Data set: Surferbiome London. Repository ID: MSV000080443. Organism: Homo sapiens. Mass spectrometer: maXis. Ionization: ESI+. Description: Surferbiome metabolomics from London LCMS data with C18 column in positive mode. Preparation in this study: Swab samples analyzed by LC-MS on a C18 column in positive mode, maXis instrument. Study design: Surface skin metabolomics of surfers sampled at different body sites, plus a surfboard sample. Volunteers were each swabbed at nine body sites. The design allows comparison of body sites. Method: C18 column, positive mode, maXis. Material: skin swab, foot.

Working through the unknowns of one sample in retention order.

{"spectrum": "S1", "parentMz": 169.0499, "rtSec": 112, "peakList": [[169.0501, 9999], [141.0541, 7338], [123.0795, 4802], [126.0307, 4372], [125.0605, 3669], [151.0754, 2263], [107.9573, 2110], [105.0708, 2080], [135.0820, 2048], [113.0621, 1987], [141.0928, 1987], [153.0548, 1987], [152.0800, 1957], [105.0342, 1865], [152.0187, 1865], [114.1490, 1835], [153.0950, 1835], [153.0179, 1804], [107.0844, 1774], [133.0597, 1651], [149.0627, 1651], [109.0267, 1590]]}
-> C8H9O4+; most likely C8H8O4 as [M+H]+. No structure assigned.

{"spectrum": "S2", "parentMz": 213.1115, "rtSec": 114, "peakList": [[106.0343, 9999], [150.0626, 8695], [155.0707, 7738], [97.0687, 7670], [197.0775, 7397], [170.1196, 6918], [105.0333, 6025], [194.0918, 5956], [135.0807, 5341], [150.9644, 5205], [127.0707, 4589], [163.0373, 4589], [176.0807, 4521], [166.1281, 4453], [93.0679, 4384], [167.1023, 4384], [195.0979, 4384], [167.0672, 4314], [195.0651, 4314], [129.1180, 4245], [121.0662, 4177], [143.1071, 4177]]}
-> Best ion formula, uncertain: C11H17O4+. A better scan would help confirm this. Some main peaks are unassigned, so the spectrum may be mixed.

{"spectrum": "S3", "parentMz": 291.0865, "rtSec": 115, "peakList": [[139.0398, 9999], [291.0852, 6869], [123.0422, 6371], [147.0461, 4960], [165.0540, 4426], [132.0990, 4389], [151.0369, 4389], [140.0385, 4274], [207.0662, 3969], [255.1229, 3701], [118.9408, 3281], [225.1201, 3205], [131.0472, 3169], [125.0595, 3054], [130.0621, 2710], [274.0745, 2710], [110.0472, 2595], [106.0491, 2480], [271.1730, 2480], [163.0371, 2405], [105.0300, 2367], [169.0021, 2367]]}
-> Small ions: 125.0595 C7H9O2+, 106.0491 C3H8NO3+.

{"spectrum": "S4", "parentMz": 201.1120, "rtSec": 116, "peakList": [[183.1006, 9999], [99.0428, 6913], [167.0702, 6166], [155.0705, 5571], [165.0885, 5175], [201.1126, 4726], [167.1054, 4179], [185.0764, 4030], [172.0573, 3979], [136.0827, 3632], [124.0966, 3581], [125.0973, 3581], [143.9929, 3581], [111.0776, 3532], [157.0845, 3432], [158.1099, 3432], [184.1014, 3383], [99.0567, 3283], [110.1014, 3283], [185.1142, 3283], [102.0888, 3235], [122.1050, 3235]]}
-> The ion is C10H17O4+. Some main peaks are unassigned, so the spectrum may be mixed.

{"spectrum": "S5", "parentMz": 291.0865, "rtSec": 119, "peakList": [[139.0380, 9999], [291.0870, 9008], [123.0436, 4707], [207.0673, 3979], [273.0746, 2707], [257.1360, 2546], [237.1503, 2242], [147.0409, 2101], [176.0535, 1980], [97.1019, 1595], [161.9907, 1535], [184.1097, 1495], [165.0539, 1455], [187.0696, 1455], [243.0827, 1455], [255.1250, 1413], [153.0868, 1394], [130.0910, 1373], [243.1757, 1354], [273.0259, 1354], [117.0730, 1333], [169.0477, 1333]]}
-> [M+H]+ of C15H14O6; a weak lead is epicatechin, Oc1cc(O)c2c(c1)OC(c1ccc(O)c(O)c1)C(O)C2 or something close to it. Some main peaks are unassigned, so the spectrum may be mixed.

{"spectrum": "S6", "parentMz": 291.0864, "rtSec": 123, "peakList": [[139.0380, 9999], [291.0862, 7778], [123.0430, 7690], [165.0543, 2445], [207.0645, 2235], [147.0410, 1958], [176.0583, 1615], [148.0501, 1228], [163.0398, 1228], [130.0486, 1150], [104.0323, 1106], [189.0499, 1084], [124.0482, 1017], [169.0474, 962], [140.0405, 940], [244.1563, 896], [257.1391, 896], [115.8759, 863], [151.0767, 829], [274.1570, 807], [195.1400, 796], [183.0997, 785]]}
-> [M+H]+ of C15H14O6; best candidate, uncertain: epicatechin, Oc1cc(O)c2c(c1)OC(c1ccc(O)c(O)c1)C(O)C2. (p = 0.56).
Annotated peaks: 291.0862: C15H15O6+ (precursor); 207.0645: C11H11O4+; 165.0543: C9H9O3+; 139.0380: C7H7O3+; 123.0430: C7H7O2+
Chance of each structure for C15H14O6 [M+H]+: epicatechin, Oc1cc(O)c2c(c1)OC(c1ccc(O)c(O)c1)C(O)C2 (0.56); 3`,4,4`,5,7-Pentahydroxyflavan, Oc1cc(O)c2c(c1)OC(c1ccc(O)c(O)c1)CC2O (0.05); 2-(2,3-dihydroxyphenyl)-3,4-dihydro-2H-chromene-3,5,7-triol, Oc1cc(O)c2c(c1)OC(c1cccc(O)c1O)C(O)C2 (0.04); something else (0.35)

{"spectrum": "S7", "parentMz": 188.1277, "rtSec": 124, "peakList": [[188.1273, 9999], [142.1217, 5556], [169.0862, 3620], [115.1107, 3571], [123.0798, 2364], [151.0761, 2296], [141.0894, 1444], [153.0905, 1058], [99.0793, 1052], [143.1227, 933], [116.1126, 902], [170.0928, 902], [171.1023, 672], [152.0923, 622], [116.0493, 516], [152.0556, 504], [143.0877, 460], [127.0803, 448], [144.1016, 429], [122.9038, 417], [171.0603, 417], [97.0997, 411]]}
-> C9H18NO3+; most likely C9H17NO3 as [M+H]+. No structure assigned. (p = 0.74).
Annotated peaks: 188.1273: C9H18NO3+ (precursor); 153.0905: C9H13O2+; 144.1016: C7H14NO2+; 142.1217: C8H16NO+; 141.0894: C8H13O2+; 123.0798: C8H11O+; 115.1107: C7H15O+; 99.0793: C6H11O+

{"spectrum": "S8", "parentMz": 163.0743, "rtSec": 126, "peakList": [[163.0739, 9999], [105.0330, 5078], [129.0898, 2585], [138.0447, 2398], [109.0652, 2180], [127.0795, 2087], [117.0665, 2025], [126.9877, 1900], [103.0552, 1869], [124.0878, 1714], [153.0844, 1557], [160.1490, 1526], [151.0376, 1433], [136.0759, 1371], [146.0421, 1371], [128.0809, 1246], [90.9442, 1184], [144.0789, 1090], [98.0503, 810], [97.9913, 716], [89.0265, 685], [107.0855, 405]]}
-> Best ion formula, uncertain: C10H11O2+. A better scan would help confirm this.

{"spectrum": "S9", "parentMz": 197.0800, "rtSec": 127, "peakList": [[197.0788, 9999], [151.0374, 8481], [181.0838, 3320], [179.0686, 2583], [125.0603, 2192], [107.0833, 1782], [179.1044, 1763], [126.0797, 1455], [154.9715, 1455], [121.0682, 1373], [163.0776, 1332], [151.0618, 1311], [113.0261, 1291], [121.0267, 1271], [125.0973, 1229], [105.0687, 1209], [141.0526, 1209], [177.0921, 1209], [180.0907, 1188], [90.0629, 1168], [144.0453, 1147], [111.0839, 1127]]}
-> The ion is C10H13O4+. A better scan would help confirm this.

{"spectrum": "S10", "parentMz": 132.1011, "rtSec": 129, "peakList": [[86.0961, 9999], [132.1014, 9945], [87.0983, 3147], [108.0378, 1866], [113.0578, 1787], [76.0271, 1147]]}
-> [M+H]+ of C6H13NO2; a weak lead is Leucine, CC(C)CC(N)C(=O)O or something close to it. Likely class: Carboxylic acids and derivatives. A better scan would help confirm this. (p = 0.51).
Annotated peaks: 132.1014: C6H14NO2+ (precursor); 86.0961: C5H12N+
Chance of each structure for C6H13NO2 [M+H]+: Leucine, CC(C)CC(N)C(=O)O (0.51); Isoleucine, CCC(C)C(N)C(=O)O (0.06); something else (0.43)

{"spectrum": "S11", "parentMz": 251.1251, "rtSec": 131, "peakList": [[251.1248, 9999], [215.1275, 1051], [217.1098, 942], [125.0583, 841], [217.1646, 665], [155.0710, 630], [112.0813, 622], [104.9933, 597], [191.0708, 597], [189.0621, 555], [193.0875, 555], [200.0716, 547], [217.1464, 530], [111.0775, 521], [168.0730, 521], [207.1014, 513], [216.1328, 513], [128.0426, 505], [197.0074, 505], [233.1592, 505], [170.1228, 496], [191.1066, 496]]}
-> Best ion formula, uncertain: C12H20NaO4+. This ion alone may not settle the call.

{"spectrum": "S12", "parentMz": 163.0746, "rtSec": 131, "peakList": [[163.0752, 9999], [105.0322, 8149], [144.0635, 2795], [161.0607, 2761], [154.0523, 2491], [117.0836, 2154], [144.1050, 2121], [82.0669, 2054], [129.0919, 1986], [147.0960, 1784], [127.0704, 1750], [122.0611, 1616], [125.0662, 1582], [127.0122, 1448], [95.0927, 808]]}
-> Best ion formula, uncertain: C10H11O2+. A better scan would help confirm this.

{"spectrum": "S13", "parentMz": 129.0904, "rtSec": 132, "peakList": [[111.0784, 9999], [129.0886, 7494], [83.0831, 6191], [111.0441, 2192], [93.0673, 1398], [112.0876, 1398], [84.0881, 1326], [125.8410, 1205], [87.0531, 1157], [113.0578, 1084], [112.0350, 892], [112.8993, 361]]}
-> Neutral losses: H2O to 111.0784.

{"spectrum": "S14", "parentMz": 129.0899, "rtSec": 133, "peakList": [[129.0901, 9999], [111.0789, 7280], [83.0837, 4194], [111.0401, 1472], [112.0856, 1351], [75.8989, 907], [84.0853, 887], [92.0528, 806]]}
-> Neutral losses: H2O to 111.0789, CH2O2 to 83.0837. Small ions: 112.0856 C5H10N3+.

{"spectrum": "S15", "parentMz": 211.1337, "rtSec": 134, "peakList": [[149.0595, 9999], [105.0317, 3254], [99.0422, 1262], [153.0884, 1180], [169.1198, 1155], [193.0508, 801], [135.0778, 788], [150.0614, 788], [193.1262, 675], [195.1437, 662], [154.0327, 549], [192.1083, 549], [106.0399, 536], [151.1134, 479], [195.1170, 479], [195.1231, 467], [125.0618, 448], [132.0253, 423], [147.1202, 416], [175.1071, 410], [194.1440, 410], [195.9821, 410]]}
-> C12H19O3+; most likely C12H18O3 as [M+H]+. No structure assigned. A better scan would help confirm this. (p = 0.87).
Annotated peaks: 149.0595: C9H9O2+

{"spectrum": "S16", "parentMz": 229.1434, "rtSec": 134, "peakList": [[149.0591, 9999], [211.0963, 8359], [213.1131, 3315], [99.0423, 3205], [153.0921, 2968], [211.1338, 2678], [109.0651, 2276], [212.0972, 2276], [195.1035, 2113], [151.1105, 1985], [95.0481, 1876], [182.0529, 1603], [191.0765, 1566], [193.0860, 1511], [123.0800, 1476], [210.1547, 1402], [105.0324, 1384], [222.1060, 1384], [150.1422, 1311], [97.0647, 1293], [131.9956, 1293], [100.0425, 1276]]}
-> Best ion formula, uncertain: C12H21O4+. Some main peaks are unassigned, so the spectrum may be mixed.

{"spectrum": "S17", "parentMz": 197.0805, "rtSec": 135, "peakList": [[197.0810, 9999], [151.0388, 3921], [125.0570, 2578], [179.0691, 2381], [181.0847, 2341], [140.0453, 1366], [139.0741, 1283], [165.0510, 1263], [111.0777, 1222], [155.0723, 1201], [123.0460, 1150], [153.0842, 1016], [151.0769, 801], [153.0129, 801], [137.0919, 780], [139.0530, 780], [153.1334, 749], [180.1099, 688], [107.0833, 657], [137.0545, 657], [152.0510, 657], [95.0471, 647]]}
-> The ion is C10H13O4+.

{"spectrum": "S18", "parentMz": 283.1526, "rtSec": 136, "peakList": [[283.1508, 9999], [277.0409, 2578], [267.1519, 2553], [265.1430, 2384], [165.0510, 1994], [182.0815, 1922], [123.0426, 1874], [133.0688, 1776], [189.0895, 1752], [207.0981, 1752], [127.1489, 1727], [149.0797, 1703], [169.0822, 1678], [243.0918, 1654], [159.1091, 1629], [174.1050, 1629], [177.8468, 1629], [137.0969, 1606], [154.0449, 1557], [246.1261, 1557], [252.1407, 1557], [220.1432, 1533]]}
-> Best ion formula, uncertain: C15H23O5+. A better scan would help confirm this. Some main peaks are unassigned, so the spectrum may be mixed.

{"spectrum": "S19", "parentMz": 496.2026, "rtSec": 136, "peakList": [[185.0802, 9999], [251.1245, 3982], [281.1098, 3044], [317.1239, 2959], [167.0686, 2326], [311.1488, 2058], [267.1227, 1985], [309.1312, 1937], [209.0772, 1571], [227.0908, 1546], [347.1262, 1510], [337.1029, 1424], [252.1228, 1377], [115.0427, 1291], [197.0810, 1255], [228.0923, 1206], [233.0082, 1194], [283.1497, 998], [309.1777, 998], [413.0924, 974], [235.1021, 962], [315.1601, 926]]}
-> Best ion formula, uncertain: C20H34NO13+. (p = 0.53).
Annotated peaks: 317.1239: C17H19NO5+•; 311.1488: C16H23O6+; 267.1227: C14H19O5+; 252.1228: C13H18NO4+; 228.0923: C18H12+•; 227.0908: C11H15O5+; 197.0810: C10H13O4+; 185.0802: C9H13O4+; 167.0686: C9H11O3+

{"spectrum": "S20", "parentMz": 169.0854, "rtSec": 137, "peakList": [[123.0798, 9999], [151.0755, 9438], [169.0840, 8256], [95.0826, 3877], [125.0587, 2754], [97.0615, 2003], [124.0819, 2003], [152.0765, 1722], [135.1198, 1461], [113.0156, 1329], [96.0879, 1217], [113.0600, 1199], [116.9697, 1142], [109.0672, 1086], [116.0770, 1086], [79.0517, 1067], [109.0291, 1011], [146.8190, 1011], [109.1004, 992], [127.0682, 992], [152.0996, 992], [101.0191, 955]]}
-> C9H13O3+; most likely C9H12O3 as [M+H]+. No structure assigned. (p = 0.71).
Annotated peaks: 169.0840: C9H13O3+ (precursor); 151.0755: C9H11O2+; 125.0587: C7H9O2+; 123.0798: C8H11O+; 113.0600: C6H9O2+

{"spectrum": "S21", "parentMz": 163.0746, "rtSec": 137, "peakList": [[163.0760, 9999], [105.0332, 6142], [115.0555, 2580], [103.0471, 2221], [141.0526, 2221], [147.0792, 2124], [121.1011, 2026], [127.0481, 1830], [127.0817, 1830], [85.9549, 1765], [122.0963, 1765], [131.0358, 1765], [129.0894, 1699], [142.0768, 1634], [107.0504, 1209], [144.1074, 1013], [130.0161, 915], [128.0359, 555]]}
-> Best ion formula, uncertain: C10H11O2+. A better scan would help confirm this.

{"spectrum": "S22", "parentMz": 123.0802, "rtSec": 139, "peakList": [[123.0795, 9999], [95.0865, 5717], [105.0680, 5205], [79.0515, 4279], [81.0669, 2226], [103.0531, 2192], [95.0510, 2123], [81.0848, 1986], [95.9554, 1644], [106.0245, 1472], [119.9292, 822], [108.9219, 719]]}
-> Best ion formula, uncertain: C8H11O+.
